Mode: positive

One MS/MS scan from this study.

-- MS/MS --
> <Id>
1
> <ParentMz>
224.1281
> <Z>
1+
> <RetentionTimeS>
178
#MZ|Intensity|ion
224.1281|1.00|C12H18NO3+ (precursor)
196.0973|0.65|C10H14NO3+
108.0809|0.37|C7H10N+
182.1179|0.32|C10H16NO2+
136.1124|0.20|C9H14N+
141.9590|0.13|
155.9748|0.13|
113.9640|0.13|
181.1336|0.10|
180.1021|0.09|C10H14NO2+
136.0759|0.09|C8H10NO+
121.0844|0.08|
179.1182|0.07|
200.9727|0.07|
159.9693|0.07|
197.1009|0.07|
164.1072|0.06|C10H14NO+
111.0555|0.06|
93.0699|0.06|C7H9+
194.1181|0.06|C11H16NO2+
177.9565|0.06|
178.1230|0.06|C11H16NO+
167.0899|0.05|
120.0810|0.05|C8H10N+
177.1023|0.05|
119.0858|0.05|C9H11+
80.0497|0.04|C5H6N+
208.0974|0.04|C11H14NO3+
Annotation: Ion formula probably C12H18NO3+.
